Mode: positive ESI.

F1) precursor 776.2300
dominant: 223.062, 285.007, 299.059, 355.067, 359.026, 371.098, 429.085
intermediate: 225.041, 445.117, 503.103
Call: Reads as siloxane background ion. Estimated probability 0.95. RT 753 s.

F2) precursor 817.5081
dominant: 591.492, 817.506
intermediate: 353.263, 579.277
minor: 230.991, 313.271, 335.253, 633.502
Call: A weak lead: SQDG 32:0, C41H78O12S, [M+Na]+. Estimated probability 0.62. RT 755 s.
Assigned peaks: 353.263: C19H38NaO4+; 579.277: C25H48NaO11S+; 817.506: precursor

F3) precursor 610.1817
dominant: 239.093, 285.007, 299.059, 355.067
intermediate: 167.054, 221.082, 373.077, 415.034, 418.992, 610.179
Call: Reads as siloxane background ion. Estimated probability 0.95. RT 758 s.

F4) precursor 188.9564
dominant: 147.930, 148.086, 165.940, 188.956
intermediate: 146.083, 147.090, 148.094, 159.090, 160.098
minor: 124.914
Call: Unassigned. RT 758 s.

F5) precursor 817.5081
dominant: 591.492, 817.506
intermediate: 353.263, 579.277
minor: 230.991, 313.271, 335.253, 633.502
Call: A weak lead: SQDG 32:0, C41H78O12S, [M+Na]+. Estimated probability 0.62. RT 761 s.
Assigned peaks: 353.263: C19H38NaO4+; 817.506: precursor

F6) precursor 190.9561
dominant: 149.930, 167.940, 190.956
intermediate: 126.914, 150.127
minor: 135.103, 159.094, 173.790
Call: Reads as inorganic or metal-containing ion. Estimated probability 0.80. RT 765 s.

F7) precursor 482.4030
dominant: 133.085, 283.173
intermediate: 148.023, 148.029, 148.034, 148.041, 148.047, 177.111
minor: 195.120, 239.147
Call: C25H56NO7+; most likely C25H52O7 as [M+NH4]+. No structure assigned. Estimated probability 0.85. RT 765 s.
Assigned peaks: 195.120: C8H19O5+; 239.147: C10H23O6+; 283.173: C12H27O7+
Ranked candidates for C25H52O7 [M+NH4]+: CCCCCCCCCCCCCOCCOCCOCCOCCOCCOCCO (0.24); CCCCCCCCCCCC(C)OCCOCCOCCOCCOCCOCCO (in silico) (0.08); other (0.68)

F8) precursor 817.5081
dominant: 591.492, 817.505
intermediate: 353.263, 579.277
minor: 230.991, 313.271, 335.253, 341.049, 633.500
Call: A weak lead: SQDG 32:0, C41H78O12S, [M+Na]+. Estimated probability 0.62. RT 767 s.
Assigned peaks: 353.263: C19H38NaO4+; 579.277: C25H48NaO11S+; 591.492: C35H68NaO5+; 817.505: precursor

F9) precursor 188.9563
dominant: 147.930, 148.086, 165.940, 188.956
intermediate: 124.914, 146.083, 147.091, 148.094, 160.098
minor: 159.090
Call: Unknown. RT 768 s.

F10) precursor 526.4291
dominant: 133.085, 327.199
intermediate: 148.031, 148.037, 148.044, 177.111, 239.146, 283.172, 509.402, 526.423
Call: C27H60NO8+; most likely C27H56O8 as [M+NH4]+. No structure assigned. This scan alone may not settle the call. Estimated probability 0.85. RT 771 s.
Assigned peaks: 283.172: C12H27O7+; 327.199: C14H31O8+; 509.402: C27H57O8+; 526.423: precursor

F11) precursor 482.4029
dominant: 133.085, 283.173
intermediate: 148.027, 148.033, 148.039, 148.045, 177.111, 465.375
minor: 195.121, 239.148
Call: C25H56NO7+; most likely C25H52O7 as [M+NH4]+. No structure assigned. Estimated probability 0.86. RT 772 s.
Assigned peaks: 195.121: C8H19O5+; 239.148: C10H23O6+; 283.173: C12H27O7+; 465.375: C25H53O7+
Ranked candidates for C25H52O7 [M+NH4]+: CCCCCCCCCCCCCOCCOCCOCCOCCOCCOCCO (0.24); CCCCCCCCCCCC(C)OCCOCCOCCOCCOCCOCCO (in silico) (0.08); other (0.68)

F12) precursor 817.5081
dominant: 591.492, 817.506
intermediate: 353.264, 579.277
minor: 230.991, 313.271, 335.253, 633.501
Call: A weak lead: SQDG 32:0, C41H78O12S, [M+Na]+. Estimated probability 0.62. RT 773 s.
Assigned peaks: 353.264: C19H38NaO4+; 817.506: precursor

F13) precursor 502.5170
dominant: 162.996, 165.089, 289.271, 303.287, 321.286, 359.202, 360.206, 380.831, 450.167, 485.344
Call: Not annotated. RT 776 s.

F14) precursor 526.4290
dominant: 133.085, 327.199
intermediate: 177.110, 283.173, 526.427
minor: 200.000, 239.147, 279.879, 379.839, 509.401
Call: C27H60NO8+; most likely C27H56O8 as [M+NH4]+. No structure assigned. Estimated probability 0.88. RT 778 s.
Assigned peaks: 283.173: C12H27O7+; 327.199: C14H31O8+; 509.401: C27H57O8+; 526.427: precursor

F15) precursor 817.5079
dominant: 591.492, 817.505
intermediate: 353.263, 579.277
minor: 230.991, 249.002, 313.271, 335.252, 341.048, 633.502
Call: A weak lead: SQDG 32:0, C41H78O12S, [M+Na]+. Estimated probability 0.62. RT 779 s.
Assigned peaks: 353.263: C19H38NaO4+; 579.277: C25H48NaO11S+; 591.492: C35H68NaO5+; 817.505: precursor

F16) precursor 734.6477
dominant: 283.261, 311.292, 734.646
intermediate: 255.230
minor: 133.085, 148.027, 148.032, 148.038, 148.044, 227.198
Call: Ranked ion formulas (unconfirmed): C42H88NO8+, score 0.19. RT 781 s.

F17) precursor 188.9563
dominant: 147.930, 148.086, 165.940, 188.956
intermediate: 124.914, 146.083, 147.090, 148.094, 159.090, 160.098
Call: Unknown. RT 784 s.

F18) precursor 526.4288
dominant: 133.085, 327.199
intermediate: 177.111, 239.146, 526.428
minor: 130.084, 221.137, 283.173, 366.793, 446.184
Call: C27H60NO8+; most likely C27H56O8 as [M+NH4]+. No structure assigned. Estimated probability 0.87. RT 784 s.
Assigned peaks: 239.146: C10H23O6+; 283.173: C12H27O7+; 327.199: C14H31O8+; 526.428: precursor

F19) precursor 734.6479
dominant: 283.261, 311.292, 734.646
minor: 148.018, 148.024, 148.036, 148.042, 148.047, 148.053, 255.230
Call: Ranked ion formulas (unconfirmed): C42H88NO8+, score 0.14. RT 788 s.

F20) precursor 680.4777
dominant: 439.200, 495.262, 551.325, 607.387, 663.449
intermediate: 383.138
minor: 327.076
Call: [M+NH4]+ of C42H63O4P, probably Tris(2,4-di-tert-butylphenyl)phosphate, CC(C)(C)c1ccc(OP(=O)(Oc2ccc(C(C)(C)C)cc2C(C)(C)C)Oc2ccc(C(C)(C)C)cc2C(C)(C)C)c(C(C)(C)C)c1. Likely class: Organic phosphoric acids and derivatives. Estimated probability 0.72. RT 789 s.
Assigned peaks: 383.138: C22H24O4P+; 439.200: C26H32O4P+; 495.262: C30H40O4P+; 551.325: C34H48O4P+; 607.387: C38H56O4P+; 663.449: C42H64O4P+
Ranked candidates for C42H63O4P [M+NH4]+: Tris(2,4-di-tert-butylphenyl)phosphate, CC(C)(C)c1ccc(OP(=O)(Oc2ccc(C(C)(C)C)cc2C(C)(C)C)Oc2ccc(C(C)(C)C)cc2C(C)(C)C)c(C(C)(C)C)c1 (0.72); tris(3,5-ditert-butylphenyl) phosphate, CC(C)(C)c1cc(OP(=O)(Oc2cc(C(C)(C)C)cc(C(C)(C)C)c2)Oc2cc(C(C)(C)C)cc(C(C)(C)C)c2)cc(C(C)(C)C)c1 (0.04); other (0.24)

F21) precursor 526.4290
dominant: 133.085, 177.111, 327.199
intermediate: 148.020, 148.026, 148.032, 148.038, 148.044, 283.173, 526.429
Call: C27H60NO8+; most likely C27H56O8 as [M+NH4]+. No structure assigned. Likely class: Organooxygen compounds. This scan alone may not settle the call. Estimated probability 0.82. RT 790 s.
Assigned peaks: 283.173: C12H27O7+; 327.199: C14H31O8+; 526.429: precursor

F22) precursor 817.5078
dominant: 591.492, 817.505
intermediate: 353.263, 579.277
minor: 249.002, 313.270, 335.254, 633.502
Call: A weak lead: SQDG 32:0, C41H78O12S, [M+Na]+. Estimated probability 0.62. RT 791 s.
Assigned peaks: 353.263: C19H38NaO4+; 579.277: C25H48NaO11S+; 591.492: C35H68NaO5+; 817.505: precursor

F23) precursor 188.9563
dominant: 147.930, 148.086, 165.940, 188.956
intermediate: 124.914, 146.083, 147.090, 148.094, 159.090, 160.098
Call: No annotation. RT 796 s.

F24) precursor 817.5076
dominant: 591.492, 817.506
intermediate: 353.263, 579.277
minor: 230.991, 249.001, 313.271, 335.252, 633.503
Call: A weak lead: SQDG 32:0, C41H78O12S, [M+Na]+. Estimated probability 0.62. RT 797 s.
Assigned peaks: 353.263: C19H38NaO4+; 591.492: C35H68NaO5+; 817.506: precursor

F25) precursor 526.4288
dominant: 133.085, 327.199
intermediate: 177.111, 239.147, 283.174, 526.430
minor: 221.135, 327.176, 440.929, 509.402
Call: C27H60NO8+; most likely C27H56O8 as [M+NH4]+. No structure assigned. Estimated probability 0.88. RT 801 s.
Assigned peaks: 239.147: C10H23O6+; 283.174: C12H27O7+; 327.199: C14H31O8+; 526.430: precursor

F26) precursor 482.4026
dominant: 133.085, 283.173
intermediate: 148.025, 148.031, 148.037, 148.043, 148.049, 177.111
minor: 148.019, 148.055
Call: C25H56NO7+; most likely C25H52O7 as [M+NH4]+. No structure assigned. Likely class: Organooxygen compounds. This scan alone may not settle the call. Estimated probability 0.88. RT 801 s.
Assigned peaks: 283.173: C12H27O7+
Ranked candidates for C25H52O7 [M+NH4]+: CCCCCCCCCCCCCOCCOCCOCCOCCOCCOCCO (0.20); CCCCCCCCCCCC(C)OCCOCCOCCOCCOCCOCCO (in silico) (0.09); other (0.71)

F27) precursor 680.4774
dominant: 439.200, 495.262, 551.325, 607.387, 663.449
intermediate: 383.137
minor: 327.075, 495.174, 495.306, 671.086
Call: [M+NH4]+ of C42H63O4P, probably Tris(2,4-di-tert-butylphenyl)phosphate, CC(C)(C)c1ccc(OP(=O)(Oc2ccc(C(C)(C)C)cc2C(C)(C)C)Oc2ccc(C(C)(C)C)cc2C(C)(C)C)c(C(C)(C)C)c1. Estimated probability 0.72. RT 802 s.
Assigned peaks: 383.137: C22H24O4P+; 439.200: C26H32O4P+; 495.262: C30H40O4P+; 551.325: C34H48O4P+; 607.387: C38H56O4P+; 663.449: C42H64O4P+
Ranked candidates for C42H63O4P [M+NH4]+: Tris(2,4-di-tert-butylphenyl)phosphate, CC(C)(C)c1ccc(OP(=O)(Oc2ccc(C(C)(C)C)cc2C(C)(C)C)Oc2ccc(C(C)(C)C)cc2C(C)(C)C)c(C(C)(C)C)c1 (0.72); tris(3,5-ditert-butylphenyl) phosphate, CC(C)(C)c1cc(OP(=O)(Oc2cc(C(C)(C)C)cc(C(C)(C)C)c2)Oc2cc(C(C)(C)C)cc(C(C)(C)C)c2)cc(C(C)(C)C)c1 (0.04); other (0.24)

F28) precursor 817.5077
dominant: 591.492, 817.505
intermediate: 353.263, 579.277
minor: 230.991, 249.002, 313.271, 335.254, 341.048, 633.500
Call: A weak lead: SQDG 32:0, C41H78O12S, [M+Na]+. Estimated probability 0.62. RT 803 s.
Assigned peaks: 353.263: C19H38NaO4+; 579.277: C25H48NaO11S+; 591.492: C35H68NaO5+; 817.505: precursor

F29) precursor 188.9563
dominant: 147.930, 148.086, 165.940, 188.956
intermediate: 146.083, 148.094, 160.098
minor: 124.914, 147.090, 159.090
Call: No confident match or formula. RT 804 s.

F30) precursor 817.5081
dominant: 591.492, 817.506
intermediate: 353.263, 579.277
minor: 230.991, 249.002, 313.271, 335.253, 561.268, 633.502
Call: A weak lead: SQDG 32:0, C41H78O12S, [M+Na]+. Estimated probability 0.62. RT 809 s.
Assigned peaks: 353.263: C19H38NaO4+; 817.506: precursor

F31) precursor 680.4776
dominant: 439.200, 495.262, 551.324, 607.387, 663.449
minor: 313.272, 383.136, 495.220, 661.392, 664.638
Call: [M+NH4]+ of C42H63O4P, probably Tris(2,4-di-tert-butylphenyl)phosphate, CC(C)(C)c1ccc(OP(=O)(Oc2ccc(C(C)(C)C)cc2C(C)(C)C)Oc2ccc(C(C)(C)C)cc2C(C)(C)C)c(C(C)(C)C)c1. Likely class: Organic phosphoric acids and derivatives. Estimated probability 0.71. RT 809 s.
Assigned peaks: 439.200: C26H32O4P+; 495.262: C30H40O4P+; 551.324: C34H48O4P+; 607.387: C38H56O4P+; 663.449: C42H64O4P+
Ranked candidates for C42H63O4P [M+NH4]+: Tris(2,4-di-tert-butylphenyl)phosphate, CC(C)(C)c1ccc(OP(=O)(Oc2ccc(C(C)(C)C)cc2C(C)(C)C)Oc2ccc(C(C)(C)C)cc2C(C)(C)C)c(C(C)(C)C)c1 (0.71); tris(3,5-ditert-butylphenyl) phosphate, CC(C)(C)c1cc(OP(=O)(Oc2cc(C(C)(C)C)cc(C(C)(C)C)c2)Oc2cc(C(C)(C)C)cc(C(C)(C)C)c2)cc(C(C)(C)C)c1 (0.04); other (0.25)

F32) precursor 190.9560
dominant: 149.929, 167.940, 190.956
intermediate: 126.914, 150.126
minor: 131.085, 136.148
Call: Reads as inorganic or metal-containing ion. Estimated probability 0.80. RT 810 s.

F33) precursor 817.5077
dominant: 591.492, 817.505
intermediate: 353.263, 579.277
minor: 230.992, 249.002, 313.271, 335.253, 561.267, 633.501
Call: A weak lead: SQDG 32:0, C41H78O12S, [M+Na]+. Estimated probability 0.62. RT 815 s.
Assigned peaks: 353.263: C19H38NaO4+; 579.277: C25H48NaO11S+; 591.492: C35H68NaO5+; 817.505: precursor

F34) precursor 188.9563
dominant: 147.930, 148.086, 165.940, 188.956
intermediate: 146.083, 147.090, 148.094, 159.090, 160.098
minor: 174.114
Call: Unknown. RT 818 s.

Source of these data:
Listed for the study as a whole: Synechococcus, environmental samples
Acquired on: Orbitrap Fusion
Preparation in this study: Solid-phase extraction (PPL) of marine DOM; LC-MS/MS in positive mode on an Orbitrap Fusion.
Material: marine DOM (PPL extract)
Method: positive mode MS2, Orbitrap Fusion
Project: DOM Interlab-LCMS 2021 - lab20
Keywords: DOM, Inter-Lab study
Repository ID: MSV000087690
